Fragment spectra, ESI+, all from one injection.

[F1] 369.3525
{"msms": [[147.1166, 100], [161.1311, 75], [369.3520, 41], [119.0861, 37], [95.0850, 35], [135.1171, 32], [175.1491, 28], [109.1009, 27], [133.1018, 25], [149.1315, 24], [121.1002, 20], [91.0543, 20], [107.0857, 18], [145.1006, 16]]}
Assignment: [M+H-2H2O]+ of C27H48O2; a weak lead is 5beta-cholestane-3alpha,7alpha-diol, CC(C)CCCC(C)C1CCC2C3C(O)CC4CC(O)CCC4(C)C3CCC12C or something close to it. Likely class: Steroids and steroid derivatives. Eluted at 11.0 min.
Structure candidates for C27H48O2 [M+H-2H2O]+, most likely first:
  5-beta-cholestan-3-beta,6-beta-diol, CC(C)CCCC(C)C1CCC2C3CC(O)C4CC(O)CCC4(C)C3CCC12C (13%)
  CC(C)CCCC(C)C1CCC2C3CCC4CC(O)CC(O)C4(C)C3CCC12C (6%)
  5beta-cholestane-3alpha,7alpha-diol, CC(C)CCCC(C)C1CCC2C3C(O)CC4CC(O)CCC4(C)C3CCC12C (5%)
  5alpha-Hydroxycholesterol, CC(C)CCCC(C)C1CCC2C3CCC4(O)CC(O)CCC4(C)C3CCC12C (5%)
  not listed (71%)
Peak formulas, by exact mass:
  m/z 369.3520 C27H45+ precursor
  m/z 149.1315 C11H17+
  m/z 147.1166 C11H15+
  m/z 145.1006 C11H13+
  m/z 135.1171 C10H15+
  m/z 133.1018 C10H13+
  m/z 121.1002 C9H13+
  m/z 119.0861 C9H11+
  m/z 109.1009 C8H13+
  m/z 107.0857 C8H11+
  m/z 95.0850 C7H11+
  m/z 91.0543 C7H7+

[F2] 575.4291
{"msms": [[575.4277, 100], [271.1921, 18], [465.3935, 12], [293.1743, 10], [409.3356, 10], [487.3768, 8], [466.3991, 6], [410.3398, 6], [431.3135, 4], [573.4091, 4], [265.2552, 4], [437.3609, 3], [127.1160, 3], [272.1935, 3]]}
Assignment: Ion formula C33H60NaO6+; adduct and structure open. Likely class: Glycerolipids. Eluted at 11.3 min.
Peak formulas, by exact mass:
  m/z 575.4277 C33H60NaO6+ precursor
  m/z 465.3935 C29H53O4+
  m/z 437.3609 C25H50NaO4+
  m/z 431.3135 C25H44NaO4+
  m/z 293.1743 C17H25O4+

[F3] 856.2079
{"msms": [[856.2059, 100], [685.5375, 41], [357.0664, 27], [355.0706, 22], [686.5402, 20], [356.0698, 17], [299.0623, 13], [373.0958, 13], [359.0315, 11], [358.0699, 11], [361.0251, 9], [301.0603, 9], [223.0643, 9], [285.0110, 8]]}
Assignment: Unknown. Eluted at 10.9 min.

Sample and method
Source given for the study: food metagenome
Acquired on: maXis
Preparation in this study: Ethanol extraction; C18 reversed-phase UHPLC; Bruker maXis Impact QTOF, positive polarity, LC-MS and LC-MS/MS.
Study design: Untargeted metabolomics of food samples from an Amazonian community along an urbanization gradient, compared with foods from a New York setting. Foods were extracted in ethanol and profiled by LC-MS/MS; no intervention design.
Food: turkey
Material: food
Setting: New York food
Method: C18 RP-UHPLC, maXis Impact, positive mode
Extract: ethanol
Dataset: UrbanizationGradient Foods
MassIVE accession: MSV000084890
